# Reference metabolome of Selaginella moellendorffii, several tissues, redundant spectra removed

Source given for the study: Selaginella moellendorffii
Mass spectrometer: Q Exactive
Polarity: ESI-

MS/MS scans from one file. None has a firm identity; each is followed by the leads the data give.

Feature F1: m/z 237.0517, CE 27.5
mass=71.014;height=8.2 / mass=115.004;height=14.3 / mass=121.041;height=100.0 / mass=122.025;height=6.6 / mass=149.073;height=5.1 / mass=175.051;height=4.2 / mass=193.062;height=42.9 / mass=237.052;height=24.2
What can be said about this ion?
[M-H]- of C10H10N2O5; a weak lead is 2-(pyridine-3-carbonylamino)butanedioic acid, O=C(O)CC(NC(=O)c1cccnc1)C(=O)O or something close to it. Likely class: Carboxylic acids and derivatives.
Fragment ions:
71.014 C3H3O2- loss of C7H6N2O3
115.004 C4H3O4- loss of C6H6N2O
121.041 C6H5N2O- loss of C4H4O4
122.025 C6H4NO2- loss of C4H5NO3
149.073 C8H9N2O- loss of C2O4
175.051 C9H7N2O2- loss of CH2O3
193.062 C9H9N2O3- loss of CO2
237.052 C10H9N2O5- (precursor)
Chance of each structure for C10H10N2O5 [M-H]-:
2-(pyridine-3-carbonylamino)butanedioic acid, O=C(O)CC(NC(=O)c1cccnc1)C(=O)O: 36%
2-(pyridine-4-carbonylamino)butanedioic acid, O=C(O)CC(NC(=O)c1ccncc1)C(=O)O: 18%
2-(pyridine-2-carbonylamino)butanedioic acid, O=C(O)CC(NC(=O)c1ccccn1)C(=O)O: 4%
none of these: 42%

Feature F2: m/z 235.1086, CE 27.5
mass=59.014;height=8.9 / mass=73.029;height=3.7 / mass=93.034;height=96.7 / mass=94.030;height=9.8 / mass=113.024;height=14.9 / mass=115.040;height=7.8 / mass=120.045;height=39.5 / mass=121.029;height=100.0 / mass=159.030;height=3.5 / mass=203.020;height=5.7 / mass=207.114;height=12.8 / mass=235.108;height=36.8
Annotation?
C12H15N2O3-; most likely C12H16N2O3 as [M-H]-. No structure assigned.
Fragment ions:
59.014 C2H3O2- loss of C10H12N2O
93.034 C6H5O- loss of C6H10N2O2
94.030 C5H4NO- loss of C7H11NO2
113.024 C5H5O3- loss of C7H10N2
115.040 C5H7O3- loss of C7H8N2
120.045 C7H6NO- loss of C5H9NO2
121.029 C7H5O2- loss of C5H10N2O
207.114 C11H15N2O2- loss of CO
235.108 C12H15N2O3- (precursor)

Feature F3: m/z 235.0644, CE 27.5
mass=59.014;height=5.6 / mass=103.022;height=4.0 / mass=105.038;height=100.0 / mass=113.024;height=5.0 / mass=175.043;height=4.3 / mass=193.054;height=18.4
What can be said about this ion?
Mass differences fit C2H2O to 193.054. Tentative formulas, best first: C9H15O5S-, score 0.87. Top candidate: [M-H]- of C9H16O5S. If C9H15O5S-: peaks explained: 193.054 C7H13O4S-, 175.043 C7H11O3S-, 113.024 C5H5O3-, 105.038 C4H9OS-, 103.022 C4H7OS-, 59.014 C2H3O2-. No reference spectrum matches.

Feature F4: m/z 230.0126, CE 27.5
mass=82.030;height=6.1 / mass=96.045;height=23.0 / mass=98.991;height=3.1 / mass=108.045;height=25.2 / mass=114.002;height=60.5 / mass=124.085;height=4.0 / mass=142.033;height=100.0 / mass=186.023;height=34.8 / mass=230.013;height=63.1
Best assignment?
Tentatively O=C(O)C1CSC2(C(=O)O)CCC(=O)N12 (C8H9NO5S, [M-H]-).
Fragment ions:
82.030 C4H4NO- loss of C4H4O4S
96.045 C5H6NO- loss of C3H2O4S
108.045 C6H6NO- loss of C2H2O4S
114.002 C4H4NOS- loss of C4H4O4
142.033 C6H8NOS- loss of C2O4
186.023 C7H8NO3S- loss of CO2
230.013 C8H8NO5S- (precursor)
Chance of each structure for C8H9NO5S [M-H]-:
O=C(O)C1CSC2(C(=O)O)CCC(=O)N12: 54%
none of these: 46%

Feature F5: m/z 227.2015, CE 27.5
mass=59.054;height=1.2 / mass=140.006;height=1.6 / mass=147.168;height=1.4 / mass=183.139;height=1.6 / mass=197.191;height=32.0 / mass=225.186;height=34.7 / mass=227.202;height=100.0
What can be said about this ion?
C14H27O2-; most likely C14H28O2 as [M-H]-. No structure assigned.

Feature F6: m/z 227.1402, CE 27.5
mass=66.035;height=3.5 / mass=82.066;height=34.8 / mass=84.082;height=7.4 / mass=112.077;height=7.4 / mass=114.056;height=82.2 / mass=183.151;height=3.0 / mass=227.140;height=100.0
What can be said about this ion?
Likely Leucylproline, CC(C)CC(N)C(=O)N1CCCC1C(=O)O or a close isomer (C11H20N2O3, [M-H]-). Likely class: Carboxylic acids and derivatives.
Fragment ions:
66.035 C4H4N- loss of C7H15NO3
82.066 C5H8N- loss of C6H11NO3
84.082 C5H10N- loss of C6H9NO3
112.077 C6H10NO- loss of C5H9NO2
114.056 C5H8NO2- loss of C6H11NO
227.140 C11H19N2O3- (precursor)
Chance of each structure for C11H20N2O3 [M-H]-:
Leucylproline, CC(C)CC(N)C(=O)N1CCCC1C(=O)O: 75%
H-Ile-Pro-OH, CCC(C)C(N)C(=O)N1CCCC1C(=O)O: 8%
none of these: 17%

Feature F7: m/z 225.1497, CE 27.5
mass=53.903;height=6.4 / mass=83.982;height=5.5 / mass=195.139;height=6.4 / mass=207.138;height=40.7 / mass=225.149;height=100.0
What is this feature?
C13H21O3-; most likely C13H22O3 as [M-H]-. No structure assigned.

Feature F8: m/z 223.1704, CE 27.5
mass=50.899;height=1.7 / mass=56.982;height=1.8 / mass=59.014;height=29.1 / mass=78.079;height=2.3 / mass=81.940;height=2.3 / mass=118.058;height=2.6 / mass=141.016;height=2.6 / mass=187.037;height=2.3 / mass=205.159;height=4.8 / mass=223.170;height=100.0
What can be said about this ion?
A weak lead: FA 14:2, C14H24O2, [M-H]-.
Fragment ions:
59.014 C2H3O2- loss of C12H20
205.159 C14H21O- loss of H2O
223.170 C14H23O2- (precursor)

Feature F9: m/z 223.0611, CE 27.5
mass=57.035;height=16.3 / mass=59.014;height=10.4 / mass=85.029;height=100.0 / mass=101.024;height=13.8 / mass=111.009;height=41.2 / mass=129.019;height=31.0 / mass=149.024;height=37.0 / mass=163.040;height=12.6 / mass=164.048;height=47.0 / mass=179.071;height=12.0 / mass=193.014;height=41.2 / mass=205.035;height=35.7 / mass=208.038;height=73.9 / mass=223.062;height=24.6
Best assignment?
Tentative composition C11H11O5-. This spectrum alone may not be enough to confirm it.
Fragment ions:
57.035 C3H5O- loss of C8H6O4
59.014 C2H3O2- loss of C9H8O3
85.029 C4H5O2- loss of C7H6O3
101.024 C4H5O3- loss of C7H6O2
111.009 C5H3O3- loss of C6H8O2
129.019 C5H5O4- loss of C6H6O
149.024 C8H5O3- loss of C3H6O2
163.040 C9H7O3- loss of C2H4O2
164.048 C9H8O3-•
179.071 C10H11O3- loss of CO2
193.014 C9H5O5- loss of C2H6
208.038 C10H8O5-•
223.062 C11H11O5- (precursor)

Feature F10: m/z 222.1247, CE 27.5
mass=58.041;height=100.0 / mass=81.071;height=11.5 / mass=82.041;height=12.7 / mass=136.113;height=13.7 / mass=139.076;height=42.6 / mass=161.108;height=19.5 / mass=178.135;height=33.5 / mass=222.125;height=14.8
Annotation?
Tentative composition C11H16N3O2-.
Fragment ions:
81.071 C6H9- loss of C5H7N3O2
82.041 C3H4N3- loss of C8H12O2
136.113 C9H14N- loss of C2H2N2O2
139.076 C8H11O2- loss of C3H5N3
161.108 C10H13N2- loss of CH3NO2
178.135 C10H16N3- loss of CO2
222.125 C11H16N3O2- (precursor)
Chance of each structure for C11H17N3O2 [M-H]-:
COc1ccc(CCNC(=N)N)cc1OC: 42%
none of these: 58%

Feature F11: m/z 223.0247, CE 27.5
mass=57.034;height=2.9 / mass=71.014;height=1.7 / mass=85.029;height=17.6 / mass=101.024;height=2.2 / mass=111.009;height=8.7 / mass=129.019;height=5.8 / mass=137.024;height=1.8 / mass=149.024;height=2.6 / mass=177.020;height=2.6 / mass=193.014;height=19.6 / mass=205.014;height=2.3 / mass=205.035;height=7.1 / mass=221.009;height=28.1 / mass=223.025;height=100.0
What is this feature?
Ion formula C10H7O6-; adduct and structure open.

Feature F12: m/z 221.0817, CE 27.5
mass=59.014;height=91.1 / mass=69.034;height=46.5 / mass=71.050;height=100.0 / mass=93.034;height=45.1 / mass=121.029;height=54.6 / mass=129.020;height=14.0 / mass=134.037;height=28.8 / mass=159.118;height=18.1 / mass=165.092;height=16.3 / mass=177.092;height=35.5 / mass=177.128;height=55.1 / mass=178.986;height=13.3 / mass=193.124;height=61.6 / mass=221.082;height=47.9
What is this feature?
Likely Monobutyl phthalate, CCCCOC(=O)c1ccccc1C(=O)O (C12H14O4, [M-H]-). Likely class: Benzene and substituted derivatives.
Fragment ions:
59.014 C2H3O2- loss of C10H10O2
69.034 C4H5O- loss of C8H8O3
71.050 C4H7O- (piece *OCCCC)
93.034 C6H5O- loss of C6H8O3
121.029 C7H5O2- (piece *c1ccccc1C(=O)O)
129.020 C5H5O4- loss of C7H8
134.037 C8H6O2-•
165.092 C10H13O2- loss of C2O2
177.092 C11H13O2- loss of CO2
221.082 C12H13O4- (precursor)
Chance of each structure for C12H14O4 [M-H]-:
Monobutyl phthalate, CCCCOC(=O)c1ccccc1C(=O)O: 82%
butyl 3-(6-oxopyran-2-yl)prop-2-enoate, CCCCOC(=O)C=Cc1cccc(=O)o1: 7%
Diethyl phthalate, CCOC(=O)c1ccccc1C(=O)OCC: 3%
none of these: 8%

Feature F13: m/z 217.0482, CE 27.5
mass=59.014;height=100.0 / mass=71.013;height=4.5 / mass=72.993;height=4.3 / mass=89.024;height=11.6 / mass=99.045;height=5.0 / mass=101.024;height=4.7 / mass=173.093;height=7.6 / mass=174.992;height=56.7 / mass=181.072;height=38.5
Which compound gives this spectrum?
Likely Mannitol, OCC(O)C(O)C(O)C(O)CO or a close isomer (C6H14O6, [M+Cl]-). Likely class: Organooxygen compounds.
Fragment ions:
59.014 C2H3O2- loss of C4H11ClO4
71.013 C3H3O2- loss of C3H11ClO4
72.993 C2HO3- loss of C4H13ClO3
89.024 C3H5O3- loss of C3H9ClO3
99.045 C5H7O2- loss of CH7ClO4
101.024 C4H5O3- loss of C2H9ClO3
181.072 C6H13O6- loss of HCl
Chance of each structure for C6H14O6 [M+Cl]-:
Mannitol, OCC(O)C(O)C(O)C(O)CO: 78%
2-(hydroxymethyl)pentane-1,2,3,4,5-pentol, OCC(O)C(O)C(O)(CO)CO: 4%
none of these: 18%

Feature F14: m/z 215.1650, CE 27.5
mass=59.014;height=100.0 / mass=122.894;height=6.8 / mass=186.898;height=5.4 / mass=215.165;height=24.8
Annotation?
Likely 3-hydroxylauric acid, CCCCCCCCCC(O)CC(=O)O or a close isomer (C12H24O3, [M-H]-).
Fragment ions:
59.014 C2H3O2- loss of C10H20O
215.165 C12H23O3- (precursor)
Chance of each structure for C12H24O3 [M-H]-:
3-hydroxylauric acid, CCCCCCCCCC(O)CC(=O)O: 80%
none of these: 20%

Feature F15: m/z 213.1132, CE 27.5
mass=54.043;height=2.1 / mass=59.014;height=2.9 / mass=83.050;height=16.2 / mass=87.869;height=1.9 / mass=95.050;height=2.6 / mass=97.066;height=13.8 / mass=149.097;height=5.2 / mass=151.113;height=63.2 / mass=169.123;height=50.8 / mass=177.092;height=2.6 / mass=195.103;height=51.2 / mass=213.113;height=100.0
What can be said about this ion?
A weak lead: FA 11:2;O2, C11H18O4, [M-H]-.
Fragment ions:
59.014 C2H3O2- loss of C9H14O2
83.050 C5H7O- loss of C6H10O3
95.050 C6H7O- loss of C5H10O3
97.066 C6H9O- loss of C5H8O3
149.097 C10H13O- loss of CH2O2 + H2O
151.113 C10H15O- loss of CH2O3
169.123 C10H17O2- loss of CO2
177.092 C11H13O2- loss of 2 H2O
195.103 C11H15O3- loss of H2O
213.113 C11H17O4- (precursor)

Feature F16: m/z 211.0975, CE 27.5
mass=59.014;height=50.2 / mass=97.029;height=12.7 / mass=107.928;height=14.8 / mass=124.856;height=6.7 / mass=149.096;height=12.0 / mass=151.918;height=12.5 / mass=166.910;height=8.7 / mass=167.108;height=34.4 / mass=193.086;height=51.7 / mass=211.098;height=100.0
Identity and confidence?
Ion formula C11H15O4-; adduct and structure open.

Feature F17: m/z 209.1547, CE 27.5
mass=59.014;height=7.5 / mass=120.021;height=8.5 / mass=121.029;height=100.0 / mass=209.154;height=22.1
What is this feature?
Tentative composition C13H21O2-. Some main peaks are unassigned, so the spectrum may be mixed.

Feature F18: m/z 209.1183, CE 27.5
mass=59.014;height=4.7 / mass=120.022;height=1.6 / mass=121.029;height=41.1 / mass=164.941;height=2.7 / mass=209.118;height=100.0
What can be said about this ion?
Tentative formulas, best first: C12H17O3-, score 0.92. If C12H17O3-: fragments: 121.029 C7H5O2-, 59.014 C2H3O2-. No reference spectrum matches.

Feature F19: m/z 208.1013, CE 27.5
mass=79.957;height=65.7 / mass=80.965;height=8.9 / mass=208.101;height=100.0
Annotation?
Tentative composition C8H18NO3S-.
Fragment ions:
80.965 HO3S- loss of C8H17N
208.101 C8H18NO3S- (precursor)

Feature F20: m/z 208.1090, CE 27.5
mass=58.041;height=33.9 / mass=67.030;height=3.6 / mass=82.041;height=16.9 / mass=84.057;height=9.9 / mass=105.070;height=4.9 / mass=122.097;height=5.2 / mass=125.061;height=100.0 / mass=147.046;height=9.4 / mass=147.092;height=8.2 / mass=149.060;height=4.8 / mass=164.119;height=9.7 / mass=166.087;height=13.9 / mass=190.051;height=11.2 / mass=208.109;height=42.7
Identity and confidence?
C10H14N3O2-; most likely C10H15N3O2 as [M-H]-. No structure assigned.
Fragment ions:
82.041 C3H4N3- loss of C7H10O2
84.057 C3H6N3- loss of C7H8O2
105.070 C8H9- loss of C2H5N3O2
122.097 C8H12N- loss of C2H2N2O2
125.061 C7H9O2- loss of C3H5N3
147.046 C9H7O2- loss of CH7N3
147.092 C9H11N2- loss of CH3NO2
149.060 C9H9O2- loss of CH5N3
164.119 C9H14N3- loss of CO2
166.087 C9H12NO2- loss of CH2N2
208.109 C10H14N3O2- (precursor)

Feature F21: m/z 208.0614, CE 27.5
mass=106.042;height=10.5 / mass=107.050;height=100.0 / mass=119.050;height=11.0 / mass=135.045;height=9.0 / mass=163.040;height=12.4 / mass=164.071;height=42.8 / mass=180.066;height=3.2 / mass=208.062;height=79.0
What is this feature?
Tentatively N-Formyl-tyrosine, O=CNC(Cc1ccc(O)cc1)C(=O)O (C10H11NO4, [M-H]-).
Fragment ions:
106.042 C7H6O-•
107.050 C7H7O- loss of C3H3NO3
119.050 C8H7O- loss of C2H3NO3
135.045 C8H7O2- loss of C2H3NO2
163.040 C9H7O3- loss of CH3NO
164.071 C9H10NO2- loss of CO2
208.062 C10H10NO4- (precursor)
Chance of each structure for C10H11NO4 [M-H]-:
N-Formyl-tyrosine, O=CNC(Cc1ccc(O)cc1)C(=O)O: 63%
formyl (2S)-2-amino-3-(4-hydroxyphenyl)propanoate, NC(Cc1ccc(O)cc1)C(=O)OC=O: 3%
none of these: 34%

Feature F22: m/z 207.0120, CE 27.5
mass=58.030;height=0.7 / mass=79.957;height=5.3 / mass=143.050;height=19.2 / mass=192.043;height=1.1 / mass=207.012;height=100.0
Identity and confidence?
Tentatively 2-Naphthalenesulfonic acid, O=S(=O)(O)c1ccc2ccccc2c1 (C10H8O3S, [M-H]-).
Fragment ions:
143.050 C10H7O- loss of O2S
207.012 C10H7O3S- (precursor)
Chance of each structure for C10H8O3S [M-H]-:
2-Naphthalenesulfonic acid, O=S(=O)(O)c1ccc2ccccc2c1: 59%
1-naphthalenesulfonate, O=S(=O)(O)c1cccc2ccccc12: 20%
none of these: 21%

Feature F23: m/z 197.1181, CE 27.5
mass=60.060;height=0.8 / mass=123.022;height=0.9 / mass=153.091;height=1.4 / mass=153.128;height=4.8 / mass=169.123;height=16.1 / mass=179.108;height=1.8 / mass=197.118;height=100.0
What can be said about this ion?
A weak lead: FA 11:2;O, C11H18O3, [M-H]-.
Fragment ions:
153.091 C9H13O2- loss of C2H4O
153.128 C10H17O- loss of CO2
169.123 C10H17O2- loss of CO
179.108 C11H15O2- loss of H2O
197.118 C11H17O3- (precursor)

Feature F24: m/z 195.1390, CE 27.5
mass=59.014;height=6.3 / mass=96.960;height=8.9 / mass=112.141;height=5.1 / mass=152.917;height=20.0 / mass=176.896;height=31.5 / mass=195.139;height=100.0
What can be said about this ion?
Tentative composition C12H19O2-.

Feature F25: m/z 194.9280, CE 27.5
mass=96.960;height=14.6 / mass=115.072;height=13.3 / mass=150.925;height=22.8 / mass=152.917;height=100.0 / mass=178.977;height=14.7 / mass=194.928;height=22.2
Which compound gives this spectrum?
Likely inorganic or metal-containing ion.

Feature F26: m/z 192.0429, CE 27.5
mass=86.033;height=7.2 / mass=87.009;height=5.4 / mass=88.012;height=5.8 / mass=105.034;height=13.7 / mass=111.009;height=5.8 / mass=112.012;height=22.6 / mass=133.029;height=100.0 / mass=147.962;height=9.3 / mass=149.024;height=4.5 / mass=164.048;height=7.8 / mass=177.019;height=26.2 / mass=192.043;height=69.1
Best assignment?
Low-mass fragments fit 111.009 C5H3O3-, 87.009 C3H3O3-. No formula scored well. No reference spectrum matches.

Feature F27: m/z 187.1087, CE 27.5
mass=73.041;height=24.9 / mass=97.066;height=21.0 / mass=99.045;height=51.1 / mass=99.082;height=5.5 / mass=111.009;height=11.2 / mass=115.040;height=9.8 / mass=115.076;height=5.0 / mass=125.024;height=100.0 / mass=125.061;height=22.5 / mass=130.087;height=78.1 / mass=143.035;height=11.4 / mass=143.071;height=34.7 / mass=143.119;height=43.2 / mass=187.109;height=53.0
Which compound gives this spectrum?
Ion formula C8H15N2O3-; adduct and structure open.
Fragment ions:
73.041 C2H5N2O- loss of C6H10O2
97.066 C6H9O- loss of C2H6N2O2
99.045 C5H7O2- loss of C3H8N2O
99.082 C6H11O- loss of C2H4N2O2
115.040 C5H7O3- loss of C3H8N2
115.076 C6H11O2- loss of C2H4N2O
125.061 C7H9O2- loss of CH6N2O
130.087 C6H12NO2- loss of C2H3NO
143.071 C7H11O3- loss of CH4N2
143.119 C7H15N2O- loss of CO2
187.109 C8H15N2O3- (precursor)

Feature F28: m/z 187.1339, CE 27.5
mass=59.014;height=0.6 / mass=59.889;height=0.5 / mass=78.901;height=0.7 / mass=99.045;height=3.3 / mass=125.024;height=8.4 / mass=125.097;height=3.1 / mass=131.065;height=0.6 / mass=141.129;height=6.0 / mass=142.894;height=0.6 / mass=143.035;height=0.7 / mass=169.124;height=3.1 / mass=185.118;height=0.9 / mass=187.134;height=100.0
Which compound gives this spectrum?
Ion formula C10H19O3-; adduct and structure open.
Fragment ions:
59.014 C2H3O2- loss of C8H16O
99.045 C5H7O2- loss of C5H12O
125.097 C8H13O- loss of C2H6O2
141.129 C9H17O- loss of CH2O2
169.124 C10H17O2- loss of H2O
187.134 C10H19O3- (precursor)

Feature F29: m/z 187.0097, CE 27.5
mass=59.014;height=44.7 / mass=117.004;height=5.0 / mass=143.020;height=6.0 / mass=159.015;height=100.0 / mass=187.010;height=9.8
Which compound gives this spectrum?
Mass differences fit CO to 159.015. No formula scored well. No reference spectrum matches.
